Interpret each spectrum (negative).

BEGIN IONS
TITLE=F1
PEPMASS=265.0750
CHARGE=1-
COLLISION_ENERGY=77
59.0140 100 C2H3O2-
138.0471 31
201.1488 32
258.0428 32
END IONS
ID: Ion formula C10H17O6S-; adduct and structure open. A better scan would help confirm this. Retention 704 s.

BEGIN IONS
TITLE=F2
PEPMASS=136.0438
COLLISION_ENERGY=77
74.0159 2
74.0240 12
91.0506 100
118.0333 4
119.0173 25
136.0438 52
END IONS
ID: Best ion formula, uncertain: C4H10NO2S-. Retention 704 s.

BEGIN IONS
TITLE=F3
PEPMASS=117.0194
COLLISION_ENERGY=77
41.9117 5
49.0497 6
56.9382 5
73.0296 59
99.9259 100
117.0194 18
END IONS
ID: Ion formula C4H5O4-; adduct and structure open. The spectrum may be mixed. Retention 701 s.

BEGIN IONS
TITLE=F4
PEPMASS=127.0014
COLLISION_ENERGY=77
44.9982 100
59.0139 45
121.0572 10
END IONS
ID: Reads as salt cluster ion (C3H4O4Na-). A better scan would help confirm this. Retention 702 s.

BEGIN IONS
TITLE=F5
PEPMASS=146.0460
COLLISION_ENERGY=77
61.9885 6
102.0563 100 C4H8NO2- loss of CO2
128.0356 37 C5H6NO3- loss of H2O
146.0460 37 precursor
END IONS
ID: Likely glutamic acid, NC(CCC(=O)O)C(=O)O (C5H9NO4, [M-H]-). Likely class: Carboxylic acids and derivatives. Retention 702 s.
Chance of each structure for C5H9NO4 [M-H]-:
glutamic acid, NC(CCC(=O)O)C(=O)O (0.90)
something else (0.10)

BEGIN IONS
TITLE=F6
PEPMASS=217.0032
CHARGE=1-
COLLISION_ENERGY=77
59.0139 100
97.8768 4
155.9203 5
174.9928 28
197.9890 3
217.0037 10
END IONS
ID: Precursor loses C2H2O to 174.9928. Formula candidates: C4H11O6P2- 0.17. Retention 702 s.

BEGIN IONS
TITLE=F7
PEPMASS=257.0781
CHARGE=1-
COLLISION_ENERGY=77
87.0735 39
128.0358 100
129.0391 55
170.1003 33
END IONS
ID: Ion formula C10H13N2O6-; adduct and structure open. Retention 698 s.

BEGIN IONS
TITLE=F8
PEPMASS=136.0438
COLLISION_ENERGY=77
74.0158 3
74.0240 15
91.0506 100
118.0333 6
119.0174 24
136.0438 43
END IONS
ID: Best ion formula, uncertain: C4H10NO2S-. Some main peaks are unassigned, so the spectrum may be mixed. Retention 701 s.

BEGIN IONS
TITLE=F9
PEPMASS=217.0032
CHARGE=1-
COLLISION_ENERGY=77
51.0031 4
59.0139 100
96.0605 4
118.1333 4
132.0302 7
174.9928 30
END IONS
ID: Precursor loses C2H2O to 174.9928. Formula candidates: C4H11O6P2- 0.15; C5H5N4O4S- 0.09. Retention 698 s.

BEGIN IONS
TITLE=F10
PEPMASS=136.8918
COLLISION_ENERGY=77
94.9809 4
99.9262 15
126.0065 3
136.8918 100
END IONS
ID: Reads as inorganic or metal-containing ion. A better scan would help confirm this. Retention 705 s.

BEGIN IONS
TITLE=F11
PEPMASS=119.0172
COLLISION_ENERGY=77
54.9583 6
59.9675 10
60.9752 14 CHOS- loss of C3H6O
74.0242 7
76.9702 59 CHO2S- loss of C3H6
101.0073 6 C4H5OS- loss of H2O
119.0171 100 precursor
END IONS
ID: Best ion formula, uncertain: C4H7O2S-. Likely class: Sulfonyls. Retention 703 s.

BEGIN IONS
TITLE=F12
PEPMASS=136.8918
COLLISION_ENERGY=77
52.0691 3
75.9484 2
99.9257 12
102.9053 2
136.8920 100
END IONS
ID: Reads as inorganic or metal-containing ion. Retention 701 s.

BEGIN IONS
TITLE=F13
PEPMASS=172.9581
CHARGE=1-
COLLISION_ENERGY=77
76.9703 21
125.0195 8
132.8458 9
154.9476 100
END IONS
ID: Reads as inorganic or metal-containing ion. Retention 703 s.

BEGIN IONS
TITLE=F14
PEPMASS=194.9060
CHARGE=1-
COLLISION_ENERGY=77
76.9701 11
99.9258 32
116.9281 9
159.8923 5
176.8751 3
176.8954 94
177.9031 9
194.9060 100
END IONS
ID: Reads as inorganic or metal-containing ion. Retention 702 s.

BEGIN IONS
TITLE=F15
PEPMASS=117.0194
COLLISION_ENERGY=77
73.0296 100 C3H5O2- loss of CO2
83.8863 5
99.0091 9 C4H3O3- loss of H2O
99.9260 91
117.0196 38 precursor
END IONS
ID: Tentatively Succinic acid, O=C(O)CCC(=O)O (C4H6O4, [M-H]-). The spectrum may be mixed. Retention 704 s.
Chance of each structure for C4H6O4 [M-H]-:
Succinic acid, O=C(O)CCC(=O)O (0.60)
something else (0.40)

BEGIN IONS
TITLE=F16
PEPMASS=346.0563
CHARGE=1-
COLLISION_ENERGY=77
78.9591 100 O3P- metaphosphate
96.9696 21 H2O4P- dihydrogen phosphate
134.0480 13
346.0565 8 precursor
END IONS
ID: Likely adenosine 5'-monophosphate, Nc1ncnc2c1ncn2C1OC(COP(=O)(O)O)C(O)C1O (C10H14N5O7P, [M-H]-). Likely class: Purine nucleotides. Retention 699 s.
Chance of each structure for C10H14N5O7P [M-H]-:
adenosine 5'-monophosphate, Nc1ncnc2c1ncn2C1OC(COP(=O)(O)O)C(O)C1O (0.86)
something else (0.14)

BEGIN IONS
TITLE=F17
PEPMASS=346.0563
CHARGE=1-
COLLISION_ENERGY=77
78.9591 100 O3P- metaphosphate
80.0010 5
96.9702 21 H2O4P- dihydrogen phosphate
103.8476 5
111.9454 5
134.0478 9 C5H4N5- deprotonated adenine
233.7919 5
307.0634 6
313.2320 5
346.0587 5 precursor
END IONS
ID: Likely adenosine 5'-monophosphate, Nc1ncnc2c1ncn2C1OC(COP(=O)(O)O)C(O)C1O (C10H14N5O7P, [M-H]-). Likely class: Purine nucleotides. Retention 703 s.
Chance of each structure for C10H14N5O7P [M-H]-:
adenosine 5'-monophosphate, Nc1ncnc2c1ncn2C1OC(COP(=O)(O)O)C(O)C1O (0.83)
something else (0.17)

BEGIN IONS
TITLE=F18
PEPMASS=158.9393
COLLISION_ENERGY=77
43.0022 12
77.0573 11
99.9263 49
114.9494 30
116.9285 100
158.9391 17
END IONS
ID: Reads as metal adduct ion. Retention 703 s.

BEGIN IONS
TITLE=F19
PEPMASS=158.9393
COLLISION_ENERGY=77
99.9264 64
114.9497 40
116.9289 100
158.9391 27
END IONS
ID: Reads as metal adduct ion. Retention 699 s.

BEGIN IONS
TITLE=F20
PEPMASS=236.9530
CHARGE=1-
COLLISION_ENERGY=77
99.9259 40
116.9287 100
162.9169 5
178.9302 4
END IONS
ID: Reads as metal adduct ion. Retention 705 s.

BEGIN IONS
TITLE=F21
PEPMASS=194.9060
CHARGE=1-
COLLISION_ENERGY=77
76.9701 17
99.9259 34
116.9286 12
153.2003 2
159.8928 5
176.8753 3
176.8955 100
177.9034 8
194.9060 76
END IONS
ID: Reads as inorganic or metal-containing ion. Retention 705 s.

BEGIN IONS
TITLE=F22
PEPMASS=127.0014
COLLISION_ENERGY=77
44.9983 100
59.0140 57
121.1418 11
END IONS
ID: Reads as salt cluster ion (C3H4O4Na-). A better scan would help confirm this. Retention 699 s.

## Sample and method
Source: Escherichia coli
Instrument: Thermo Orbitrap Exploris 240
Time: 0 h
Strain: clinical isolate
Material: bacterial cell pellet
Dose: 4x MIC
Dataset: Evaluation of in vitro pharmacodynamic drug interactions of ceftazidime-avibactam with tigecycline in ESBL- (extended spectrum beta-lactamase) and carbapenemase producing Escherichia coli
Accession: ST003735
